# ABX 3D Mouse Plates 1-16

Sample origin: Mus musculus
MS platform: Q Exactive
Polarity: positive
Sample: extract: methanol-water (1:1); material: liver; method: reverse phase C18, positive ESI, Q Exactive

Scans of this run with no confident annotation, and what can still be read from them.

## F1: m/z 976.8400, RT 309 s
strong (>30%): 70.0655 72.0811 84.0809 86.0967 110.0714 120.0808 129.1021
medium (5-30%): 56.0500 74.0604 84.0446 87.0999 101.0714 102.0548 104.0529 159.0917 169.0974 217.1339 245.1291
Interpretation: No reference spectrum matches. No confident formula. Low-mass fragments fit 169.0974 C8H13N2O2+, 159.0917 C10H11N2+, 129.1021 C6H13N2O+, 120.0808 C8H10N+, 110.0714 C5H8N3+, 102.0548 C4H8NO2+, 101.0714 C4H9N2O+, 86.0967 C5H12N+, 84.0809 C5H10N+, 84.0446 C4H6NO+, 74.0604 C3H8NO+, 72.0811 C4H10N+, 70.0655 C4H8N+, 56.0500 C3H6N+. Possible markers: 159.0917 (tryptophan immonium), 120.0808 (phenylalanine immonium), 110.0714 (histidine immonium).

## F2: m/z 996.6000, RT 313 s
strong (>30%): 70.0655 [C4H8N+] 72.0811 [C4H10N+] 84.0810 [C5H10N+] 86.0966 [C5H12N+] 110.0714 [C5H8N3+] 120.0809 [C8H10N+] 129.1024 [C6H13N2O+]
medium (5-30%): 56.0499 [C3H6N+] 74.0603 [C3H8NO+] 84.0445 [C4H6NO+] 121.0844 159.0921 [C10H11N2+] 217.1332 [C13H17N2O+] 245.1291 [C14H17N2O2+]
weak (<5%): 60.0448 [C2H6NO+] 102.0550 [C4H8NO2+] 221.1277 [C12H17N2O2+]
Interpretation: Best ion formula, uncertain: C48H92N3O14P2+. This ion alone may not settle the call. Confidence 0.56.

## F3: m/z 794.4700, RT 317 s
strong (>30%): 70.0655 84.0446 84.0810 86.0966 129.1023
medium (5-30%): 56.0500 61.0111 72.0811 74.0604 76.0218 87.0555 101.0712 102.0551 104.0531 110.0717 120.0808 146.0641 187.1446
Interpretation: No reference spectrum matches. No confident formula. Low-mass fragments fit 129.1023 C6H13N2O+, 120.0808 C8H10N+, 102.0551 C4H8NO2+, 101.0712 C4H9N2O+, 87.0555 C3H7N2O+, 86.0966 C5H12N+, 84.0810 C5H10N+, 84.0446 C4H6NO+, 74.0604 C3H8NO+, 72.0811 C4H10N+, 70.0655 C4H8N+, 56.0500 C3H6N+. Possible markers: 120.0808 (phenylalanine immonium), 86.0966 (leucine or isoleucine immonium), 84.0810 (lysine or pipecolate immonium).

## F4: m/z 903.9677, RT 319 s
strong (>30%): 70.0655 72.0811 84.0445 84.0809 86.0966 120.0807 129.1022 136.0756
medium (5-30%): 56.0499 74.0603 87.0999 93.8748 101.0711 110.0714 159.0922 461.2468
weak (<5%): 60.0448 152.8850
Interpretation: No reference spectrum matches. No confident formula. Low-mass fragments fit 159.0922 C10H11N2+, 136.0756 C8H10NO+, 129.1022 C6H13N2O+, 120.0807 C8H10N+, 110.0714 C5H8N3+, 101.0711 C4H9N2O+, 86.0966 C5H12N+, 84.0809 C5H10N+, 84.0445 C4H6NO+, 74.0603 C3H8NO+, 72.0811 C4H10N+, 70.0655 C4H8N+, 56.0499 C3H6N+. Possible markers: 159.0922 (tryptophan immonium), 136.0756 (tyrosine immonium), 120.0807 (phenylalanine immonium).

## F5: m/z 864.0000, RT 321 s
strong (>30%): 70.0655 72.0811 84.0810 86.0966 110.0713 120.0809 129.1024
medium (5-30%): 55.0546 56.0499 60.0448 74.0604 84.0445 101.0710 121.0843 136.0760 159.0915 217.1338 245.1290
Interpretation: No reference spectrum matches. No confident formula. Low-mass fragments fit 159.0915 C10H11N2+, 136.0760 C8H10NO+, 129.1024 C6H13N2O+, 120.0809 C8H10N+, 110.0713 C5H8N3+, 101.0710 C4H9N2O+, 86.0966 C5H12N+, 84.0810 C5H10N+, 84.0445 C4H6NO+, 74.0604 C3H8NO+, 72.0811 C4H10N+, 70.0655 C4H8N+, 60.0448 C2H6NO+, 56.0499 C3H6N+, 55.0546 C4H7+. Possible markers: 159.0915 (tryptophan immonium), 120.0809 (phenylalanine immonium), 110.0713 (histidine immonium).

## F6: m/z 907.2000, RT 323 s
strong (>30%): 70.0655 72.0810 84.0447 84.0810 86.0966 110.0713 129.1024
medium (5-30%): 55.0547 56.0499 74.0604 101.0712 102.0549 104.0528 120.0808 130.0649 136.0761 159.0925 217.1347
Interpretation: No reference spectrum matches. No confident formula. Low-mass fragments fit 136.0761 C8H10NO+, 130.0649 C9H8N+, 129.1024 C6H13N2O+, 120.0808 C8H10N+, 110.0713 C5H8N3+, 102.0549 C4H8NO2+, 101.0712 C4H9N2O+, 86.0966 C5H12N+, 84.0810 C5H10N+, 84.0447 C4H6NO+, 74.0604 C3H8NO+, 72.0810 C4H10N+, 70.0655 C4H8N+, 56.0499 C3H6N+, 55.0547 C4H7+. Possible markers: 136.0761 (tyrosine immonium), 120.0808 (phenylalanine immonium), 110.0713 (histidine immonium).

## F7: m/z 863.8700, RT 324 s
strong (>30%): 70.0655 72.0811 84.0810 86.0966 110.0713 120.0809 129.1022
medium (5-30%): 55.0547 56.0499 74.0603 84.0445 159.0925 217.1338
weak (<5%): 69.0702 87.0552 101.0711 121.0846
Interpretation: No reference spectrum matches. No confident formula. Low-mass fragments fit 159.0925 C10H11N2+, 129.1022 C6H13N2O+, 120.0809 C8H10N+, 110.0713 C5H8N3+, 86.0966 C5H12N+, 84.0810 C5H10N+, 84.0445 C4H6NO+, 74.0603 C3H8NO+, 72.0811 C4H10N+, 70.0655 C4H8N+, 56.0499 C3H6N+, 55.0547 C4H7+. Possible markers: 159.0925 (tryptophan immonium), 120.0809 (phenylalanine immonium), 110.0713 (histidine immonium).

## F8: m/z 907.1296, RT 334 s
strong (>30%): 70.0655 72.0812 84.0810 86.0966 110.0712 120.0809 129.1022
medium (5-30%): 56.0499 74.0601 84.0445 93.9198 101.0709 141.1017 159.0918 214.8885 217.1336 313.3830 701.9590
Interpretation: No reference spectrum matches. No confident formula. Low-mass fragments fit 159.0918 C10H11N2+, 129.1022 C6H13N2O+, 120.0809 C8H10N+, 110.0712 C5H8N3+, 101.0709 C4H9N2O+, 86.0966 C5H12N+, 84.0810 C5H10N+, 84.0445 C4H6NO+, 74.0601 C3H8NO+, 72.0812 C4H10N+, 70.0655 C4H8N+, 56.0499 C3H6N+. Possible markers: 120.0809 (phenylalanine immonium), 110.0712 (histidine immonium), 86.0966 (leucine or isoleucine immonium).

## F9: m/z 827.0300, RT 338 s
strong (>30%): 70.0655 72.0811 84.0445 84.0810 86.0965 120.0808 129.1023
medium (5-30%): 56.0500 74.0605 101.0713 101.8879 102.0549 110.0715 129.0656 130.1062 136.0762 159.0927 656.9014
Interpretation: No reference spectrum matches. No confident formula. Low-mass fragments fit 136.0762 C8H10NO+, 129.1023 C6H13N2O+, 129.0656 C5H9N2O2+, 120.0808 C8H10N+, 110.0715 C5H8N3+, 102.0549 C4H8NO2+, 101.0713 C4H9N2O+, 86.0965 C5H12N+, 84.0810 C5H10N+, 84.0445 C4H6NO+, 74.0605 C3H8NO+, 72.0811 C4H10N+, 70.0655 C4H8N+, 56.0500 C3H6N+. Possible markers: 136.0762 (tyrosine immonium), 120.0808 (phenylalanine immonium), 110.0715 (histidine immonium).

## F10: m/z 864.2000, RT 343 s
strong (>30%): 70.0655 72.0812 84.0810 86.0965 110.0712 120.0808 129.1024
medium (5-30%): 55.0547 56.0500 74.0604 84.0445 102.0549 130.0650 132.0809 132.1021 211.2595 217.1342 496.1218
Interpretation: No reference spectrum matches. No confident formula. Low-mass fragments fit 132.1021 C6H14NO2+, 132.0809 C9H10N+, 130.0650 C9H8N+, 129.1024 C6H13N2O+, 120.0808 C8H10N+, 110.0712 C5H8N3+, 102.0549 C4H8NO2+, 86.0965 C5H12N+, 84.0810 C5H10N+, 84.0445 C4H6NO+, 74.0604 C3H8NO+, 72.0812 C4H10N+, 70.0655 C4H8N+, 56.0500 C3H6N+, 55.0547 C4H7+. Possible markers: 120.0808 (phenylalanine immonium), 110.0712 (histidine immonium), 86.0965 (leucine or isoleucine immonium).

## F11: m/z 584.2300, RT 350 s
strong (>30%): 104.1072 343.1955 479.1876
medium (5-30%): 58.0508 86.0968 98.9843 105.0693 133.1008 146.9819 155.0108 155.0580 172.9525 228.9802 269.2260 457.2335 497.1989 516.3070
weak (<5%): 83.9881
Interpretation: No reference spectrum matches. No confident formula. Low-mass fragments fit 133.1008 C10H13+, 105.0693 C8H9+, 104.1072 C5H14NO+, 86.0968 C5H12N+. Possible markers: 104.1072 (choline), 86.0968 (leucine or isoleucine immonium).

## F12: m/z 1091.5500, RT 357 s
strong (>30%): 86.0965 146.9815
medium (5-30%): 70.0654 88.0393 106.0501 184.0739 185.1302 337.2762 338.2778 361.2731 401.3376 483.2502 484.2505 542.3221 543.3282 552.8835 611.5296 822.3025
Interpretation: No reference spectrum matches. No confident formula. Low-mass fragments fit 106.0501 C3H8NO3+, 88.0393 C3H6NO2+, 86.0965 C5H12N+, 70.0654 C4H8N+. Possible markers: 70.0654 (proline immonium).

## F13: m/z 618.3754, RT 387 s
strong (>30%): 184.0735 [C5H15NO4P+]
medium (5-30%): 86.0964 [C5H12N+] 104.1070 [C5H14NO+]
Interpretation: Best ion formula, uncertain: C31H57NO9P+. Confidence 0.62.
